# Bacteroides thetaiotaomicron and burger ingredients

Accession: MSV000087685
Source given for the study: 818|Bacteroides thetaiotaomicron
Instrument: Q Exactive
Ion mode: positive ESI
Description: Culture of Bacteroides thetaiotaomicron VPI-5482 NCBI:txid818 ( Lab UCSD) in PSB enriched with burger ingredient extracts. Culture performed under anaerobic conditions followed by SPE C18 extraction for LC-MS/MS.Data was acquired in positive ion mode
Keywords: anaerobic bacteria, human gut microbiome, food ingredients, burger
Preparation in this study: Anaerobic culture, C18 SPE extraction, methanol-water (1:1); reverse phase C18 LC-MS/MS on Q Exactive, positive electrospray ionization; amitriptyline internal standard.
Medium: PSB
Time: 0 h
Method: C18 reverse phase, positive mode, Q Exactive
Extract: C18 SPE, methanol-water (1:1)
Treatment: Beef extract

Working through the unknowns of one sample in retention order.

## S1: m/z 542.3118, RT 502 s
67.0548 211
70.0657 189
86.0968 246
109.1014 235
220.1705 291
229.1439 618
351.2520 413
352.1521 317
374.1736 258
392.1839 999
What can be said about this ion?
Small ions: 109.1014 C8H13+, 86.0968 C5H12N+, 70.0657 C4H8N+, 67.0548 C5H7+. Often a marker: 86.0968 (leucine or isoleucine immonium), 70.0657 (proline immonium); isomers are possible. Formula: undetermined. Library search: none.

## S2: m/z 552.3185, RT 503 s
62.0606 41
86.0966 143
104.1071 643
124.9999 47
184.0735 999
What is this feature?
Small ions: 104.1071 C5H14NO+, 86.0966 C5H12N+. Often a marker: 104.1071 (choline); isomers are possible. Formula: undetermined. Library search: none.

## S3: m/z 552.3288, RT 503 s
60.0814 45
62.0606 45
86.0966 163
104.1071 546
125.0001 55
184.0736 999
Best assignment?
A weak lead: LPC 18:2;O2, C26H50NO9P, [M+H]+.
Fragment ions: 184.0736 = C5H15NO4P+; 125.0001 = C2H6O4P+; 104.1071 = C5H14NO+; 86.0966 = C5H12N+; 62.0606 = C2H8NO+; 60.0814 = C3H10N+

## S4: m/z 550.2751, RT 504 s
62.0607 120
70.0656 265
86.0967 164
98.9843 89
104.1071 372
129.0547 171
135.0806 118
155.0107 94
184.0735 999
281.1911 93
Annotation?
Small ions: 135.0806 C9H11O+, 129.0547 C6H9O3+, 104.1071 C5H14NO+, 86.0967 C5H12N+, 70.0656 C4H8N+, 62.0607 C2H8NO+. Often a marker: 104.1071 (choline), 70.0656 (proline immonium); isomers are possible. Ranked ion formulas (unconfirmed): C23H46NNaO10P+, score 0.19. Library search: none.

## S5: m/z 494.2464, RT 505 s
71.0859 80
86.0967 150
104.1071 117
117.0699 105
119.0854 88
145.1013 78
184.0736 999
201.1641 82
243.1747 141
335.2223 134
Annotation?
Small ions: 145.1013 C11H13+, 119.0854 C9H11+, 117.0699 C9H9+, 104.1071 C5H14NO+, 86.0967 C5H12N+, 71.0859 C5H11+. Ranked ion formulas (unconfirmed): C29H37NO4P+, score 0.13. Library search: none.

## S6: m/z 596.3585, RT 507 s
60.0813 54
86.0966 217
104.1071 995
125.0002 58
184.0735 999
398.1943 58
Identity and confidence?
Likely the lipid PC 20:1;O2 (C28H54NO10P, [M+H]+).
Fragment ions: 398.1943 = C16H33NO8P+; 184.0735 = C5H15NO4P+; 125.0002 = C2H6O4P+; 104.1071 = C5H14NO+; 86.0966 = C5H12N+; 60.0813 = C3H10N+

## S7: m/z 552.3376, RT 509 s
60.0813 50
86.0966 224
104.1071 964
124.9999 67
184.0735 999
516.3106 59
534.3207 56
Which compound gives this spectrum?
Small ions: 104.1071 C5H14NO+, 86.0966 C5H12N+. Often a marker: 104.1071 (choline); isomers are possible. Formula: undetermined. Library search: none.

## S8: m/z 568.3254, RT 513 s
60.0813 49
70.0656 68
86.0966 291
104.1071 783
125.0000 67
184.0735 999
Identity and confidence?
A weak lead: PC 18:1;O2, C26H50NO10P, [M+H]+.
Fragment ions: 184.0735 = C5H15NO4P+; 125.0000 = C2H6O4P+; 104.1071 = C5H14NO+; 86.0966 = C5H12N+; 70.0656 = C4H8N+; 60.0813 = C3H10N+

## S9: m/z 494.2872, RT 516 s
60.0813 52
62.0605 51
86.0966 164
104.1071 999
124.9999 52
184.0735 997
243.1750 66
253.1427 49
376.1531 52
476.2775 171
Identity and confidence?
A weak lead: LPC 15:2;O, C23H44NO8P, [M+H]+.
Fragment ions: 476.2775 = C23H43NO7P+ loss of H2O; 253.1427 = C14H21O4+; 243.1750 = C17H23O+; 184.0735 = C5H15NO4P+; 124.9999 = C2H6O4P+; 104.1071 = C5H14NO+; 86.0966 = C5H12N+; 62.0605 = C2H8NO+; 60.0813 = C3H10N+

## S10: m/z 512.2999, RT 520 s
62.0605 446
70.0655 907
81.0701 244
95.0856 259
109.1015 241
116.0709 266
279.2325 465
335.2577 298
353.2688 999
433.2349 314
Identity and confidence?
Tentative composition C23H47NO9P+.
Fragment ions: 433.2349 = C21H38O7P+ loss of C2H9NO2; 353.2688 = C21H37O4+; 335.2577 = C21H35O3+; 279.2325 = C18H31O2+; 116.0709 = C5H10NO2+; 109.1015 = C8H13+; 95.0856 = C7H11+; 81.0701 = C6H9+; 70.0655 = C4H8N+; 62.0605 = C2H8NO+

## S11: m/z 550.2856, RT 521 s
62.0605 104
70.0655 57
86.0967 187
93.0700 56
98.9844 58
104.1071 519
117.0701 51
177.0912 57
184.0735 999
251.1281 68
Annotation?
Small ions: 117.0701 C9H9+, 104.1071 C5H14NO+, 93.0700 C7H9+, 86.0967 C5H12N+, 70.0655 C4H8N+, 62.0605 C2H8NO+. Often a marker: 104.1071 (choline); isomers are possible. Ranked ion formulas (unconfirmed): C29H46NO5P2+, score 0.10. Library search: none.

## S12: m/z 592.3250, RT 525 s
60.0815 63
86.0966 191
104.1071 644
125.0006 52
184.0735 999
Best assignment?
[M+H]+ of C28H50NO10P; a weak lead is 2-(prostaglandin H2)-glycero-3-phosphocholine, CCCCCC(O)C=CC1C2CC(OO2)C1CC=CCCCC(=O)OC(CO)COP(=O)([O-])OCC[N+](C)(C)C or something close to it. Class: Fatty Acyls.
Possible structures for C28H50NO10P [M+H]+ (probability): 2-(prostaglandin H2)-glycero-3-phosphocholine, CCCCCC(O)C=CC1C2CC(OO2)C1CC=CCCCC(=O)OC(CO)COP(=O)([O-])OCC[N+](C)(C)C (16%); 2-(prostaglandin E2)-glycero-3-phosphocholine, CCCCCC(O)C=CC1C(O)CC(=O)C1CC=CCCCC(=O)OC(CO)COP(=O)([O-])OCC[N+](C)(C)C (12%); something else (72%)
Fragment ions: 184.0735 = C5H15NO4P+; 125.0006 = C2H6O4P+; 104.1071 = C5H14NO+; 86.0966 = C5H12N+; 60.0815 = C3H10N+

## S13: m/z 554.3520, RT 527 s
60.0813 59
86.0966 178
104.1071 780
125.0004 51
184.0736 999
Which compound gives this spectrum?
Small ions: 104.1071 C5H14NO+, 86.0966 C5H12N+, 60.0813 C3H10N+. Often a marker: 104.1071 (choline); isomers are possible. Formula: undetermined. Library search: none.

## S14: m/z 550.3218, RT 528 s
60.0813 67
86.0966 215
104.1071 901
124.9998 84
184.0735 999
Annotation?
Small ions: 104.1071 C5H14NO+, 86.0966 C5H12N+, 60.0813 C3H10N+. Often a marker: 104.1071 (choline); isomers are possible. Formula: undetermined. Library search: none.

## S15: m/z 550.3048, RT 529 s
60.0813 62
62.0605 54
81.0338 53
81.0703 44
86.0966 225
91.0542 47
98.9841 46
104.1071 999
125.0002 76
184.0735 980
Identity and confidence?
Small ions: 104.1071 C5H14NO+, 86.0966 C5H12N+, 81.0338 C5H5O+, 62.0605 C2H8NO+, 60.0813 C3H10N+. Often a marker: 104.1071 (choline); isomers are possible. Formula: undetermined. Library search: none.

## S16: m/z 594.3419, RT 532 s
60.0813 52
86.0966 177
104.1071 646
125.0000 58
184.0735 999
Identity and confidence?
Small ions: 104.1071 C5H14NO+, 86.0966 C5H12N+, 60.0813 C3H10N+. Often a marker: 104.1071 (choline); isomers are possible. Formula: undetermined. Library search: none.

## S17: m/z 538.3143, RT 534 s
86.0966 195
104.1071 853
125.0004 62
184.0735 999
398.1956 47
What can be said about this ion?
A weak lead: PC 17:1;O, C25H48NO9P, [M+H]+.
Fragment ions: 398.1956 = C16H33NO8P+; 184.0735 = C5H15NO4P+; 125.0004 = C2H6O4P+; 104.1071 = C5H14NO+; 86.0966 = C5H12N+

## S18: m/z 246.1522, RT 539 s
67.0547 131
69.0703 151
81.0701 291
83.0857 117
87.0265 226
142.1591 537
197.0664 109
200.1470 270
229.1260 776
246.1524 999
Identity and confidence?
[M+H]+ of C12H23NO2S; best candidate, uncertain: 2-octyl-1,3-thiazolidine-4-carboxylic acid, CCCCCCCCC1NC(C(=O)O)CS1. Class: Carboxylic acids and derivatives.
Possible structures for C12H23NO2S [M+H]+ (probability): 2-octyl-1,3-thiazolidine-4-carboxylic acid, CCCCCCCCC1NC(C(=O)O)CS1 (70%); something else (30%)
Fragment ions: 246.1524 = C12H24NO2S+ precursor; 229.1260 = C12H21O2S+ loss of NH3; 200.1470 = C11H22NS+ loss of CH2O2; 142.1591 = C9H20N+; 87.0265 = C4H7S+; 83.0857 = C6H11+; 81.0701 = C6H9+; 69.0703 = C5H9+; 67.0547 = C5H7+

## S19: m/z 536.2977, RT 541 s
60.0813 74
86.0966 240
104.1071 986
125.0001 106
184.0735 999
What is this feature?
Ranked ion formulas (unconfirmed): C25H47NO9P+, score 0.69. If right, neutral C25H46NO9P, [M+H]+. Assuming C25H47NO9P+: fragments: 184.0735 C5H15NO4P+, 125.0001 C2H6O4P+, 104.1071 C5H14NO+, 86.0966 C5H12N+, 60.0813 C3H10N+. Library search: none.

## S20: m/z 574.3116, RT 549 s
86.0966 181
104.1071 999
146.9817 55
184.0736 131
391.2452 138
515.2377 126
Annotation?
A weak lead: LPC 18:2;O2, C26H50NO9P, [M+Na]+.
Fragment ions: 515.2377 = C23H41NaO9P+ loss of C3H9N; 391.2452 = C21H36NaO5+; 146.9817 = C2H5NaO4P+; 104.1071 = C5H14NO+; 86.0966 = C5H12N+

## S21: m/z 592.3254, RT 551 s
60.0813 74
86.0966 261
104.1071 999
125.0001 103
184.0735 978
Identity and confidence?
[M+H]+ of C28H50NO10P; a weak lead is 2-(prostaglandin H2)-glycero-3-phosphocholine, CCCCCC(O)C=CC1C2CC(OO2)C1CC=CCCCC(=O)OC(CO)COP(=O)([O-])OCC[N+](C)(C)C or something close to it. Class: Fatty Acyls.
Possible structures for C28H50NO10P [M+H]+ (probability): 2-(prostaglandin H2)-glycero-3-phosphocholine, CCCCCC(O)C=CC1C2CC(OO2)C1CC=CCCCC(=O)OC(CO)COP(=O)([O-])OCC[N+](C)(C)C (16%); 2-(prostaglandin E2)-glycero-3-phosphocholine, CCCCCC(O)C=CC1C(O)CC(=O)C1CC=CCCCC(=O)OC(CO)COP(=O)([O-])OCC[N+](C)(C)C (12%); something else (72%)
Fragment ions: 184.0735 = C5H15NO4P+; 125.0001 = C2H6O4P+; 104.1071 = C5H14NO+; 86.0966 = C5H12N+; 60.0813 = C3H10N+

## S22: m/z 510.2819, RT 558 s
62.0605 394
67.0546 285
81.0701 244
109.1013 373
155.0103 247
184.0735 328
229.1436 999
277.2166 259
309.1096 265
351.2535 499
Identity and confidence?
Tentative composition C23H45NO9P+.
Fragment ions: 351.2535 = C21H35O4+; 309.1096 = C12H22O7P+; 277.2166 = C18H29O2+; 229.1436 = C12H21O4+; 184.0735 = C5H15NO4P+; 155.0103 = C3H8O5P+; 109.1013 = C8H13+; 81.0701 = C6H9+; 67.0546 = C5H7+; 62.0605 = C2H8NO+

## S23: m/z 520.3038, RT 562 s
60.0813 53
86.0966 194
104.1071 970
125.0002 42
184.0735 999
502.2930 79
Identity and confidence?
A weak lead: LPC 17:3;O, C25H46NO8P, [M+H]+.
Fragment ions: 502.2930 = C25H45NO7P+ loss of H2O; 184.0735 = C5H15NO4P+; 125.0002 = C2H6O4P+; 104.1071 = C5H14NO+; 86.0966 = C5H12N+; 60.0813 = C3H10N+

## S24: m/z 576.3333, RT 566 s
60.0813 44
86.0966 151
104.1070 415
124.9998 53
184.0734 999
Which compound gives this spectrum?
Likely formula C28H50NO9P ([M+H]+, ion C28H51NO9P+). Class: Glycerophospholipids.
Fragment ions: 184.0734 = C5H15NO4P+; 124.9998 = C2H6O4P+; 104.1070 = C5H14NO+; 86.0966 = C5H12N+; 60.0813 = C3H10N+

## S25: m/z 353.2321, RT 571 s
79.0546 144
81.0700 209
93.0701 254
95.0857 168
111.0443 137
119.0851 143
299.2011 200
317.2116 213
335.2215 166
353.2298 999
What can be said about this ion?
Neutral losses: H2O to 335.2215, 2 H2O to 317.2116, 3 H2O to 299.2011. Small ions: 119.0851 C9H11+, 111.0443 C6H7O2+, 95.0857 C7H11+, 93.0701 C7H9+, 81.0700 C6H9+, 79.0546 C6H7+. Formula: undetermined. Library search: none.

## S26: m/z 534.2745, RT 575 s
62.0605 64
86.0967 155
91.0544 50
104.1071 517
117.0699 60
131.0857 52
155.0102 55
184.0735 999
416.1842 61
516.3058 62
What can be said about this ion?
Small ions: 131.0857 C10H11+, 117.0699 C9H9+, 104.1071 C5H14NO+, 86.0967 C5H12N+, 62.0605 C2H8NO+. Often a marker: 104.1071 (choline); isomers are possible. Ranked ion formulas (unconfirmed): C25H46NO7P2+, score 0.22. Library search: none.

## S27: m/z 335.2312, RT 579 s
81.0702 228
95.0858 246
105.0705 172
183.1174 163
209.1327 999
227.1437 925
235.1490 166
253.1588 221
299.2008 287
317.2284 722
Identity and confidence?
Small ions: 105.0705 C8H9+, 95.0858 C7H11+, 81.0702 C6H9+. Formula: undetermined. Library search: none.

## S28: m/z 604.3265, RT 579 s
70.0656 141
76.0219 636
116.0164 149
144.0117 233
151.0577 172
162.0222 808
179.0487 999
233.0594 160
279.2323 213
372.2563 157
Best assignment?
Likely formula C28H49N3O9S ([M+H]+, ion C28H50N3O9S+). Class: Carboxylic acids and derivatives.
Fragment ions: 372.2563 = C20H38NO3S+; 279.2323 = C18H31O2+; 162.0222 = C5H8NO3S+; 151.0577 = C9H11S+; 144.0117 = C5H6NO2S+; 116.0164 = C4H6NOS+; 76.0219 = C2H6NS+; 70.0656 = C4H8N+

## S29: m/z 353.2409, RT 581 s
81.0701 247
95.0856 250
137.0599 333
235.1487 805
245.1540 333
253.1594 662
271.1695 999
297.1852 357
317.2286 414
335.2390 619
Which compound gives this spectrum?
Small ions: 95.0856 C7H11+, 81.0701 C6H9+. Formula: undetermined. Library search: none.

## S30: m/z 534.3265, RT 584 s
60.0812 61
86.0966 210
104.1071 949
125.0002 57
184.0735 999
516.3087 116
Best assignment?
Small ions: 104.1071 C5H14NO+, 86.0966 C5H12N+, 60.0812 C3H10N+. Often a marker: 104.1071 (choline); isomers are possible. Formula: undetermined. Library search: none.

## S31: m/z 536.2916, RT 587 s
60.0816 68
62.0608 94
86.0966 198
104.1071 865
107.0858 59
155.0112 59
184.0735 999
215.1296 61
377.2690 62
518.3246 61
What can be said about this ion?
Small ions: 107.0858 C8H11+, 104.1071 C5H14NO+, 86.0966 C5H12N+. Often a marker: 104.1071 (choline); isomers are possible. Ranked ion formulas (unconfirmed): C25H48NO7P2+, score 0.31. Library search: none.

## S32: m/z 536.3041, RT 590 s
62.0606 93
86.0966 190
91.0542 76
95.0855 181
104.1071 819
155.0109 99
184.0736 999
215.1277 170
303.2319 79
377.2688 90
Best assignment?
Ranked ion formulas (unconfirmed): C29H46NO6S+, score 0.64. Assuming C29H46NO6S+: fragment formulas: 377.2688 C23H37O4+, 303.2319 C20H31O2+, 215.1277 C11H19O4+, 104.1071 C5H14NO+, 95.0855 C7H11+, 91.0542 C7H7+, 86.0966 C5H12N+, 62.0606 C2H8NO+. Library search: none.

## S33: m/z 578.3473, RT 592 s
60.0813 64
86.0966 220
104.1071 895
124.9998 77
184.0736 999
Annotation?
Likely the lipid PC 20:2;O (C28H52NO9P, [M+H]+).
Fragment ions: 184.0736 = C5H15NO4P+; 124.9998 = C2H6O4P+; 104.1071 = C5H14NO+; 86.0966 = C5H12N+; 60.0813 = C3H10N+

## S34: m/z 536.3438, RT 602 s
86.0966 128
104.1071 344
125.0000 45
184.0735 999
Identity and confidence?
Small ions: 104.1071 C5H14NO+, 86.0966 C5H12N+. Often a marker: 104.1071 (choline); isomers are possible. Formula: undetermined. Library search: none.
